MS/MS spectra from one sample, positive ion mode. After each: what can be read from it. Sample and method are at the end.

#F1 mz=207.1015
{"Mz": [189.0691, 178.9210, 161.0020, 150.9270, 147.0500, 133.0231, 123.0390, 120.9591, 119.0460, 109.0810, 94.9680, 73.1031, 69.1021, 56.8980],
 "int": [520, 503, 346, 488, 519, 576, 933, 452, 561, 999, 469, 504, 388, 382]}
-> Best ion formula, uncertain: C12H15O3+. Much of the strong signal is not assigned to this ion. Retention time: 57.2 min.

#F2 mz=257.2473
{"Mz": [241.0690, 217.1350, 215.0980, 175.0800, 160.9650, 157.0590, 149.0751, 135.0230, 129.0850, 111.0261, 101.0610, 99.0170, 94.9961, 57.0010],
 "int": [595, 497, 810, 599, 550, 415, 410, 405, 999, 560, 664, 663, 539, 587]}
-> Best ion formula, uncertain: C16H33O2+. Much of the strong signal is not assigned to this ion. Retention time: 57.2 min.

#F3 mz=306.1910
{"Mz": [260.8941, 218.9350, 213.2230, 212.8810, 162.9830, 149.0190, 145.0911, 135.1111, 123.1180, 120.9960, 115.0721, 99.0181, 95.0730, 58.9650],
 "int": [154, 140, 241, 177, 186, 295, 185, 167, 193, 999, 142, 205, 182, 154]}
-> Best ion formula, uncertain: C14H28NO6+. A better scan would help confirm this. Much of the strong signal is not assigned to this ion. Retention time: 57.1 min.

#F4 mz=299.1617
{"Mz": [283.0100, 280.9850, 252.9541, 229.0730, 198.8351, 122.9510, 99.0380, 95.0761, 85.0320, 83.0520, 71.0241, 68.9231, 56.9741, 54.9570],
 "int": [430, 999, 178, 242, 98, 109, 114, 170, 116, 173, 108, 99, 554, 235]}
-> Best ion formula, uncertain: C17H24NaO3+. Another ion of the same compound would help confirm this. Retention time: 57.1 min.

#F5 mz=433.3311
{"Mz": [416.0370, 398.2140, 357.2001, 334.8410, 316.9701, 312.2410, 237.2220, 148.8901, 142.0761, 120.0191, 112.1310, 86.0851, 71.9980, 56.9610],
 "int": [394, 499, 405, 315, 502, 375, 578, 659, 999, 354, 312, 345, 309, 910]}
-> Best ion formula, uncertain: C27H45O4+. Much of the strong signal is not assigned to this ion. Retention time: 57.1 min.

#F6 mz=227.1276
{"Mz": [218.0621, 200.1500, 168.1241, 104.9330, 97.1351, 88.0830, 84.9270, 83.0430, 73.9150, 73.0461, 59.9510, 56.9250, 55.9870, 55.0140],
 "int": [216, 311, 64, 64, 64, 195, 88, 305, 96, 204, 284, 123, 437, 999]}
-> Ion formula C12H19O4+; adduct and structure open. A better scan would help confirm this. Much of the strong signal is not assigned to this ion. Retention time: 57.1 min.

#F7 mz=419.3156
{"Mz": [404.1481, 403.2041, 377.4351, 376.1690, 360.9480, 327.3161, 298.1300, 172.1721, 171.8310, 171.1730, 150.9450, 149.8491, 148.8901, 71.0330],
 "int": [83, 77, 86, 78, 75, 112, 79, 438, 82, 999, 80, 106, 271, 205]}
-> Best ion formula, uncertain: C26H43O4+. Retention time: 57.1 min.

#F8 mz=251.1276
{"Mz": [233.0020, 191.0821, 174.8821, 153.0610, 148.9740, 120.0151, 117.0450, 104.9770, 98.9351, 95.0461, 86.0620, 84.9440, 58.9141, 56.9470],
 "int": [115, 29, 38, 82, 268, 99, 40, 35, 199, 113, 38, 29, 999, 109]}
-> Ion formula C14H19O4+; adduct and structure open. A better scan would help confirm this. Much of the strong signal is not assigned to this ion. Retention time: 57.1 min.

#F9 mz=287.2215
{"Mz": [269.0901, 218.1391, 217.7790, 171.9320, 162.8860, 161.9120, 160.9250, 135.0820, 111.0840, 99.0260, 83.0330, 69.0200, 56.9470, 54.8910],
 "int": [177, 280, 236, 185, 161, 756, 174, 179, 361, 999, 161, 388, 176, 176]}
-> Best ion formula, uncertain: C16H31O4+. Much of the strong signal is not assigned to this ion. Retention time: 57.1 min.

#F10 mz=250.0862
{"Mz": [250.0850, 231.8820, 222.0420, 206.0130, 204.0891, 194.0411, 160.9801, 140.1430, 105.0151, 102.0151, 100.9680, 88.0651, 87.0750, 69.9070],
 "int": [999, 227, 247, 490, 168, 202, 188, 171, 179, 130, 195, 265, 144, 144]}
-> Formula: undetermined. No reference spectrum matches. Retention time: 57.2 min.

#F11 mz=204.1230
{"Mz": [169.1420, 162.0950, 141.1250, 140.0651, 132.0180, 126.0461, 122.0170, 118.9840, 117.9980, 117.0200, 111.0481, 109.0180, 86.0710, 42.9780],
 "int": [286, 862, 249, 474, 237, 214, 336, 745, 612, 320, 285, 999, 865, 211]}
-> Best ion formula, uncertain: C9H18NO4+. Much of the strong signal is not assigned to this ion. Retention time: 57.1 min.

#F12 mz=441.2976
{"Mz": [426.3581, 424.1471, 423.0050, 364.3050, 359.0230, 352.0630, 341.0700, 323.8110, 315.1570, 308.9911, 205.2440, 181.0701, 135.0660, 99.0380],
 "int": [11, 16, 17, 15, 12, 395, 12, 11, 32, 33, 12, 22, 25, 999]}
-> Best ion formula, uncertain: C26H42NaO4+. Another ion of the same compound would help confirm this. Much of the strong signal is not assigned to this ion. Retention time: 57.2 min.

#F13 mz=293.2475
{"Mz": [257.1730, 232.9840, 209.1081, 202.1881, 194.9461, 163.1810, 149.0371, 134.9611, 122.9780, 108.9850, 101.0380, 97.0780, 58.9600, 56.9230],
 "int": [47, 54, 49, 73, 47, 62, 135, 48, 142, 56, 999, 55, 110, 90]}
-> Best ion formula, uncertain: C19H33O2+. (p = 0.57). Retention time: 57.1 min.
Peaks: 101.0380 C8H5+

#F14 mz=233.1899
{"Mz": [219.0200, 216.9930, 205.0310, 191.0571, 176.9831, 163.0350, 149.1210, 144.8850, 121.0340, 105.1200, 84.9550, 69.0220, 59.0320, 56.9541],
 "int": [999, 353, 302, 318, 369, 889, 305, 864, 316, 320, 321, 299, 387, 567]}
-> Best ion formula, uncertain: C16H25O+. Much of the strong signal is not assigned to this ion. Retention time: 57.2 min.

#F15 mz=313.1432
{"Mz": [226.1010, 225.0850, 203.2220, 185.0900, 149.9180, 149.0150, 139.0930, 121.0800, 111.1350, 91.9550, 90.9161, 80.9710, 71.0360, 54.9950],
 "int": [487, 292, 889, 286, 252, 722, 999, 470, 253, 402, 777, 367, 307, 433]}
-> Best ion formula, uncertain: C19H21O4+. A better scan would help confirm this. Much of the strong signal is not assigned to this ion. Retention time: 57.1 min.

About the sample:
Sample origin: Homo sapiens
MS platform: Orbitrap Eclipse
Method: MS/MS in quadrupole linear ion trap
Material: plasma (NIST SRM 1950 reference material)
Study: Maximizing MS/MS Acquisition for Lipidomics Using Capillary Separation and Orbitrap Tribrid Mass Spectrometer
Tags: lipidomics, nanoLC, tribrid instrument
